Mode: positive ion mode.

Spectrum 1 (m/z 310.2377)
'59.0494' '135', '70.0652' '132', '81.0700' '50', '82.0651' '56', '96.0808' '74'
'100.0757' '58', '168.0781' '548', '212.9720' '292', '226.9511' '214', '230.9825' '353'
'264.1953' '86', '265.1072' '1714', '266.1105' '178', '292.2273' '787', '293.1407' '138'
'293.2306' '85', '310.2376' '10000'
Tentative composition C18H32NO3+. Retention time: 222 s.

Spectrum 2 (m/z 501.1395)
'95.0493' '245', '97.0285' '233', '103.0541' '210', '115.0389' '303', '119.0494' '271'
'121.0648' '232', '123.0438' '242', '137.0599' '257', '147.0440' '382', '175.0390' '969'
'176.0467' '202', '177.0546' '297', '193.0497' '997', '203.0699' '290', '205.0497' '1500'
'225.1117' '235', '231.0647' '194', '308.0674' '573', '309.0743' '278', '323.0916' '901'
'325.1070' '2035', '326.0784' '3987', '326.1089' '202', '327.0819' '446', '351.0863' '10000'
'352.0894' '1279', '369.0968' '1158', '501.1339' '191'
Ion C25H25O11+, likely [M+H]+ of C25H24O11; structure open. Retention time: 222 s.
Fragment ions: m/z 501.1339 C25H25O11+ precursor; m/z 369.0968 C20H17O7+ (loss of C5H8O4); m/z 351.0863 C20H15O6+ (loss of C5H10O5); m/z 326.0784 C18H14O6+•; m/z 325.1070 C19H17O5+ (loss of C6H8O6); m/z 323.0916 C19H15O5+ (loss of C6H10O6); m/z 205.0497 C11H9O4+; m/z 193.0497 C10H9O4+; m/z 175.0390 C10H7O3+

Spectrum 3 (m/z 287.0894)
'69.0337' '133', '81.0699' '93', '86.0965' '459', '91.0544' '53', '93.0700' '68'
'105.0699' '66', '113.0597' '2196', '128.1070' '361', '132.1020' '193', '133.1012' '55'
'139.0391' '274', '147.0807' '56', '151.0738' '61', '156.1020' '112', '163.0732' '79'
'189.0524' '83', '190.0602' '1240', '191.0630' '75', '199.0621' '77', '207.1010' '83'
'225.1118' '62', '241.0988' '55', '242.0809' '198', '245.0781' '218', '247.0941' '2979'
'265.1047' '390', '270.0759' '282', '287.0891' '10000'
By mass alone: 139.0391 C7H7O3+, 132.1020 C6H14NO2+, 128.1070 C7H14NO+, 113.0597 C6H9O2+, 86.0965 C5H12N+. Commonly read as 86.0965 (leucine or isoleucine immonium), though other structures fit. No confident formula. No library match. Retention time: 223 s.

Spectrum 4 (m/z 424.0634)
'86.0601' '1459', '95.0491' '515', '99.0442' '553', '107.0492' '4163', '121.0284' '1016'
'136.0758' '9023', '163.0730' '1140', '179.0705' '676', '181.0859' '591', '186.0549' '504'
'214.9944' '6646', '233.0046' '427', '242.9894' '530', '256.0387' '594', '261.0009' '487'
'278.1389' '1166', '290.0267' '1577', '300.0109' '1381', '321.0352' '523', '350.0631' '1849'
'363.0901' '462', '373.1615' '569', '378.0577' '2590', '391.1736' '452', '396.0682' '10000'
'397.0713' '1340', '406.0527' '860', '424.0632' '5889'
Ion C17H18N3O6S2+, likely [M+H]+ of C17H17N3O6S2; structure open. Retention time: 225 s.
Fragment ions: m/z 424.0632 C17H18N3O6S2+ precursor; m/z 406.0527 C17H16N3O5S2+ (loss of H2O); m/z 396.0682 C16H18N3O5S2+ (loss of CO); m/z 378.0577 C16H16N3O4S2+ (loss of CH2O2); m/z 350.0631 C15H16N3O3S2+ (loss of C2H2O3); m/z 321.0352 C14H13N2O3S2+ (loss of C3H5NO3); m/z 300.0109 C10H10N3O4S2+ (loss of C7H8O2); m/z 290.0267 C9H12N3O4S2+ (loss of C8H6O2); m/z 256.0387 C9H10N3O4S+ (loss of C8H8O2S); m/z 233.0046 C7H9N2O3S2+ (loss of C10H9NO3); m/z 181.0859 C10H13O3+; m/z 179.0705 C10H11O3+; m/z 136.0758 C8H10NO+; m/z 121.0284 C7H5O2+; m/z 107.0492 C7H7O+; m/z 99.0442 C5H7O2+; m/z 95.0491 C6H7O+; m/z 86.0601 C4H8NO+

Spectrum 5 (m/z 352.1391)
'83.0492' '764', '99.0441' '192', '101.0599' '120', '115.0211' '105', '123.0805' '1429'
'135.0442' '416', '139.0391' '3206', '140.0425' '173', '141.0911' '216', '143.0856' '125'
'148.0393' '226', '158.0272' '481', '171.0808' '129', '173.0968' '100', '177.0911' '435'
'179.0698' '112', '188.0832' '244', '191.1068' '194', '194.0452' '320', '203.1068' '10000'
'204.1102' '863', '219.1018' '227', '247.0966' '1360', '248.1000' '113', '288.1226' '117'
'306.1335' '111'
Tentative composition C17H22NO7+. Retention time: 226 s.
Fragment ions: m/z 247.0966 C14H15O4+ (loss of C3H7NO3); m/z 203.1068 C13H15O2+ (loss of C4H7NO5); m/z 177.0911 C11H13O2+ (loss of C6H9NO5); m/z 139.0391 C7H7O3+; m/z 135.0442 C8H7O2+; m/z 123.0805 C8H11O+; m/z 83.0492 C5H7O+

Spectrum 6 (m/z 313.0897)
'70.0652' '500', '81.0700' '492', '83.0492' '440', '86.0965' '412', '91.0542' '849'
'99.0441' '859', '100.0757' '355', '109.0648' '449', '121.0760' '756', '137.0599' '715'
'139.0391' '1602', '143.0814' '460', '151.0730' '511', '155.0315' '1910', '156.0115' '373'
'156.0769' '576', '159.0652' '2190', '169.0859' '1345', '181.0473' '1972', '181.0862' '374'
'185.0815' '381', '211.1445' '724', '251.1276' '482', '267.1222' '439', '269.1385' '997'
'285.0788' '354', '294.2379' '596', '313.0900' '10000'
Losses from the precursor: C5H8O4 to 181.0473. By mass alone: 159.0652 C7H11O4+, 156.0769 C6H10N3O2+, 143.0814 C6H11N2O2+, 139.0391 C7H7O3+, 137.0599 C8H9O2+, 121.0760 C7H9N2+, 109.0648 C7H9O+, 100.0757 C5H10NO+, 99.0441 C5H7O2+, 91.0542 C7H7+, 86.0965 C5H12N+, 83.0492 C5H7O+, 81.0700 C6H9+, 70.0652 C4H8N+. Commonly read as 91.0542 (benzyl or tropylium), 86.0965 (leucine or isoleucine immonium), 70.0652 (proline immonium), though other structures fit. No confident formula. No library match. Retention time: 226 s.

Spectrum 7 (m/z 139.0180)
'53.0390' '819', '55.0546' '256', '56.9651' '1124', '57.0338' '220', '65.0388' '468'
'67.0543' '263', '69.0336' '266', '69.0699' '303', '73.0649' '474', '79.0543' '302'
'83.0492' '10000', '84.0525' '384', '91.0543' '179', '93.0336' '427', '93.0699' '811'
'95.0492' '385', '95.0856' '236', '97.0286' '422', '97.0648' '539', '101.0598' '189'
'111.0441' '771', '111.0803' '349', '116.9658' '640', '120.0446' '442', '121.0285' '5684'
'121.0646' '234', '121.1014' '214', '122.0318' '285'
No confident formula. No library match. Retention time: 227 s.

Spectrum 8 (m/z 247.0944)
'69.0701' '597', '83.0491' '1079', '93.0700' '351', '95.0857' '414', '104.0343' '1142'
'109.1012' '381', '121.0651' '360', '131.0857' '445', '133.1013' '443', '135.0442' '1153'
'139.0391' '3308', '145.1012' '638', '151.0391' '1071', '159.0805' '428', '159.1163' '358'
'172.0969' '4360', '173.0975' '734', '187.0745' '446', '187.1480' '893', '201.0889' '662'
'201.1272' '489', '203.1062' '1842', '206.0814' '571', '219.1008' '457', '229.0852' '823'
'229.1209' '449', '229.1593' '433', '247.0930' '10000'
The ion is C12H16NaO4+. This scan alone may not settle the call. Retention time: 227 s.

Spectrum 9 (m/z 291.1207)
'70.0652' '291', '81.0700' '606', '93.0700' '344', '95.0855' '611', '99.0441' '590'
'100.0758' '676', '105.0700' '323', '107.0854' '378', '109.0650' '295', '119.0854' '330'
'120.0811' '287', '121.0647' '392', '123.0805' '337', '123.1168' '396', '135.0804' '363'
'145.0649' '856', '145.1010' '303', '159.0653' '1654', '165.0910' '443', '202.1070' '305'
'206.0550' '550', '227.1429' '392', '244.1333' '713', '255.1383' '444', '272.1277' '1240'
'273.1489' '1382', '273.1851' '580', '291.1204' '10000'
By mass alone: 159.0653 C7H11O4+, 145.1010 C11H13+, 135.0804 C9H11O+, 123.1168 C9H15+, 123.0805 C8H11O+, 121.0647 C8H9O+, 120.0811 C8H10N+, 119.0854 C9H11+, 109.0650 C7H9O+, 107.0854 C8H11+, 105.0700 C8H9+, 100.0758 C5H10NO+, 99.0441 C5H7O2+, 95.0855 C7H11+, 93.0700 C7H9+, 81.0700 C6H9+, 70.0652 C4H8N+. Commonly read as 120.0811 (phenylalanine immonium), 70.0652 (proline immonium), though other structures fit. No confident formula. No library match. Retention time: 228 s.

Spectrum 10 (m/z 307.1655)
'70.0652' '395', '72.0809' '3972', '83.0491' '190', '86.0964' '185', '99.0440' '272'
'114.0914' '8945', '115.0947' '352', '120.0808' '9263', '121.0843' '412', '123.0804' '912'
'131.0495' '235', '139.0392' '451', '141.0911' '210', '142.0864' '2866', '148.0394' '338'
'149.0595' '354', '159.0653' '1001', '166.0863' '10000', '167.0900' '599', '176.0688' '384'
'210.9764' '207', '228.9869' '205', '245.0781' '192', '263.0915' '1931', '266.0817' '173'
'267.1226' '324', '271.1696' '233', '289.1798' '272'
Tentatively Acetyl-valyl-phenylalanine, CC(=O)NC(C(=O)NC(Cc1ccccc1)C(=O)O)C(C)C or a related isomer (C16H22N2O4, [M+H]+). Class: Carboxylic acids and derivatives. Retention time: 229 s.
Candidates for C16H22N2O4 [M+H]+, with the chance of each: Acetyl-valyl-phenylalanine, CC(=O)NC(C(=O)NC(Cc1ccccc1)C(=O)O)C(C)C, p=0.55; something else, p=0.45
Fragment ions: m/z 166.0863 C9H12NO2+ (loss of C7H11NO2); m/z 159.0653 C7H11O4+ (loss of C9H12N2); m/z 142.0864 C7H12NO2+ (loss of C9H11NO2); m/z 139.0392 C7H7O3+ (loss of C9H16N2O); m/z 123.0804 C8H11O+ (loss of C8H12N2O3); m/z 120.0808 C8H10N+ (loss of C8H13NO4); m/z 114.0914 C6H12NO+ (loss of C10H11NO3); m/z 72.0809 C4H10N+

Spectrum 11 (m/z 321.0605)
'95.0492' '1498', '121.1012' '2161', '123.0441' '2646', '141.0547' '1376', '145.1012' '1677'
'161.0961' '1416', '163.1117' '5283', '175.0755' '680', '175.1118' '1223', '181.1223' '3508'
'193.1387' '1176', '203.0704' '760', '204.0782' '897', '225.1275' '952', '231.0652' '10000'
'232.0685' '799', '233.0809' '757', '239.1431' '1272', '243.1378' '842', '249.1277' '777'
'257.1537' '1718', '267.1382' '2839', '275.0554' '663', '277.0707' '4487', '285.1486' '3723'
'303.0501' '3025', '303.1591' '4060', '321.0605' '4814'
Tentatively alternarian acid, COc1cc(O)c(C(=O)O)c(-c2c(C)cc(C(=O)O)oc2=O)c1 or a related isomer (C15H12O8, [M+H]+). Retention time: 229 s.

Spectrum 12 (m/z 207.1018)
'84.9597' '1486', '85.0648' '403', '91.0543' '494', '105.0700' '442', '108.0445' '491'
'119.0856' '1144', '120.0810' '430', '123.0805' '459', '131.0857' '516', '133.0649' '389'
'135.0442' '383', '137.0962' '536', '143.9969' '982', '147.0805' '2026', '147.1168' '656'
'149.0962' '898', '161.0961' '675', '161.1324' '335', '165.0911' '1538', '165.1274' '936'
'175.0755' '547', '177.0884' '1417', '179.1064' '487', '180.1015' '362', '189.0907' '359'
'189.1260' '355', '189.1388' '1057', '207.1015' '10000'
Losses from the precursor: CH4O to 175.0755, C2H2O to 165.0911, CH2O2 to 161.0961, C2H4O2 to 147.0805. By mass alone: 149.0962 C10H13O+, 147.1168 C11H15+, 137.0962 C9H13O+, 131.0857 C10H11+, 123.0805 C8H11O+, 119.0856 C9H11+, 105.0700 C8H9+, 91.0543 C7H7+, 85.0648 C5H9O+. Commonly read as 91.0543 (benzyl or tropylium), though other structures fit. No confident formula. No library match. Retention time: 230 s.

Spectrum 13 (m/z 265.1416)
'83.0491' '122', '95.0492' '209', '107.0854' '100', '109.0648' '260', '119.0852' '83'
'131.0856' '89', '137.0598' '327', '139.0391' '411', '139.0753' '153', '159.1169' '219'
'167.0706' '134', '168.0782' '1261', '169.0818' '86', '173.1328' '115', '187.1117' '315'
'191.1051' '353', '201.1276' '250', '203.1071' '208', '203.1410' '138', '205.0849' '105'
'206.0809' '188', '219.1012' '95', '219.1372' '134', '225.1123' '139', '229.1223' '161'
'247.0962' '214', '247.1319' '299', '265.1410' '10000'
Losses from the precursor: H2O to 247.1319, CH2O2 to 219.1372. By mass alone: 159.1169 C12H15+, 139.0391 C7H7O3+, 131.0856 C10H11+, 119.0852 C9H11+, 109.0648 C7H9O+, 107.0854 C8H11+, 95.0492 C6H7O+, 83.0491 C5H7O+. No confident formula. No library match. Retention time: 231 s.

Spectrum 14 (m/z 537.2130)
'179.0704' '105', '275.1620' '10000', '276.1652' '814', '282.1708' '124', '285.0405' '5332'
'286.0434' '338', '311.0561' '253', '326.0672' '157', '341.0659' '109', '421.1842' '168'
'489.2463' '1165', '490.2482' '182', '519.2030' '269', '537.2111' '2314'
No confident formula. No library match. Retention time: 233 s.

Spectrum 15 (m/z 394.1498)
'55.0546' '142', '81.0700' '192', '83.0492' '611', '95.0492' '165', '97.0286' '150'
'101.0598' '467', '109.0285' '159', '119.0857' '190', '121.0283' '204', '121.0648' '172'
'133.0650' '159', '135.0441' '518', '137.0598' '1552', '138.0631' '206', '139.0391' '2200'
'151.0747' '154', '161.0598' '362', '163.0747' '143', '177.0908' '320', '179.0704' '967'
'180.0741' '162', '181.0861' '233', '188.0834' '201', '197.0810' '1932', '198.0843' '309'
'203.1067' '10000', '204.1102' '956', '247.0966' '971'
Tentative composition C19H24NO8+. Retention time: 233 s.
Fragment ions: m/z 247.0966 C14H15O4+ (loss of C5H9NO4); m/z 203.1067 C13H15O2+ (loss of C6H9NO6); m/z 197.0810 C10H13O4+ (loss of C9H11NO4); m/z 179.0704 C10H11O3+; m/z 139.0391 C7H7O3+; m/z 137.0598 C8H9O2+; m/z 135.0441 C8H7O2+; m/z 101.0598 C5H9O2+; m/z 83.0492 C5H7O+

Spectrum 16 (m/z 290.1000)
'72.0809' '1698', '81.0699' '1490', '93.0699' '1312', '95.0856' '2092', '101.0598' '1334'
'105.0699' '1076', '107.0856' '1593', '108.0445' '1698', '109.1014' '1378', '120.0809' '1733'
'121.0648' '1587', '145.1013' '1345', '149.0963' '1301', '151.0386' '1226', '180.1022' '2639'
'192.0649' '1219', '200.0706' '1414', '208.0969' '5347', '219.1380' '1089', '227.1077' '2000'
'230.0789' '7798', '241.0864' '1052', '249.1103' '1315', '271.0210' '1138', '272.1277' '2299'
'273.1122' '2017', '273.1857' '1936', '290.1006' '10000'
Tentative composition C13H17NNaO5+. This scan alone may not settle the call. Retention time: 234 s.
Fragment ions: m/z 290.1006 C13H17NNaO5+ precursor; m/z 230.0789 C11H13NNaO3+ (loss of C2H4O2); m/z 208.0969 C11H14NO3+ (loss of C2H3NaO2); m/z 200.0706 C12H10NO2+ (loss of CH7NaO3); m/z 192.0649 C10H10NO3+ (loss of C3H7NaO2); m/z 180.1022 C10H14NO2+ (loss of C3H3NaO3); m/z 151.0386 C8H7O3+ (loss of C5H10NNaO2); m/z 149.0963 C10H13O+ (loss of C3H4NNaO4); m/z 145.1013 C11H13+ (loss of C2H4NNaO5); m/z 121.0648 C8H9O+ (loss of C5H8NNaO4); m/z 120.0809 C8H10N+ (loss of C5H7NaO5); m/z 109.1014 C8H13+ (loss of C5H4NNaO5); m/z 108.0445 C6H6NO+ (loss of C7H11NaO4); m/z 107.0856 C8H11+ (loss of C5H6NNaO5); m/z 105.0699 C8H9+ (loss of C5H8NNaO5); m/z 101.0598 C5H9O2+ (loss of C8H8NNaO3); m/z 95.0856 C7H11+ (loss of C6H6NNaO5); m/z 93.0699 C7H9+ (loss of C6H8NNaO5); m/z 81.0699 C6H9+; m/z 72.0809 C4H10N+

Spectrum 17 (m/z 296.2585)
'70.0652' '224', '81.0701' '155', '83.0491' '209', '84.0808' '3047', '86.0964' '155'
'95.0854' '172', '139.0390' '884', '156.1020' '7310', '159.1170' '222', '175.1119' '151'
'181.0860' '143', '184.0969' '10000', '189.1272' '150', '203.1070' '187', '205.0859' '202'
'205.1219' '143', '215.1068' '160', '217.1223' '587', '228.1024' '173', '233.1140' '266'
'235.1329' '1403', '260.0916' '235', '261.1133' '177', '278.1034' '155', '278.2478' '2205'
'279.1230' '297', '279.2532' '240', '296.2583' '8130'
Tentative composition C18H34NO2+. Retention time: 234 s.
Fragment ions: m/z 296.2583 C18H34NO2+ precursor; m/z 278.2478 C18H32NO+ (loss of H2O); m/z 156.1020 C8H14NO2+ (loss of C10H20); m/z 84.0808 C5H10N+

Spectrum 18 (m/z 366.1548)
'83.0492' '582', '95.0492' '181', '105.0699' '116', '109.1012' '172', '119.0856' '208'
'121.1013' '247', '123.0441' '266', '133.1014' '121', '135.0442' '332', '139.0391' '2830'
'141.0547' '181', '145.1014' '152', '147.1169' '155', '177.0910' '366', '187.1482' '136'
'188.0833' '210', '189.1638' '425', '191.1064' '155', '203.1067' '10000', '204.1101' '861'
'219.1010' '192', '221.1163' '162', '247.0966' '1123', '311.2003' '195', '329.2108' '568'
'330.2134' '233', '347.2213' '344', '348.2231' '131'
Tentative composition C18H24NO7+. This ion alone may not settle the call. Retention time: 234 s.
Fragment ions: m/z 247.0966 C14H15O4+ (loss of C4H9NO3); m/z 203.1067 C13H15O2+ (loss of C5H9NO5); m/z 189.1638 C14H21+ (loss of C4H3NO7); m/z 139.0391 C7H7O3+; m/z 83.0492 C5H7O+

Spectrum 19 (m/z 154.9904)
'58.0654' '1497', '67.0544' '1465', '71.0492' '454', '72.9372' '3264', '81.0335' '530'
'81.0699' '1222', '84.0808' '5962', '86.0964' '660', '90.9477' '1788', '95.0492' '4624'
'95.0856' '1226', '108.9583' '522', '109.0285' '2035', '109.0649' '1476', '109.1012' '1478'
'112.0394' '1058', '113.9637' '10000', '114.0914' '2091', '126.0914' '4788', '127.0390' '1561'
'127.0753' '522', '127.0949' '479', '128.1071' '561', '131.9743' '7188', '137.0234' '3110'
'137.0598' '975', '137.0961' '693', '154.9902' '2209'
Probably not a sample metabolite as such: iron adduct ion, FeC4H7N2O+. This scan alone may not settle the call. Retention time: 234 s.

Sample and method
Organism: Alternaria
MS platform: Q Exactive
Sample: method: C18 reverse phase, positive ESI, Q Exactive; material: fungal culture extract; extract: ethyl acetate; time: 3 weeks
Project: Chemical and Genetic Fungal Diversity
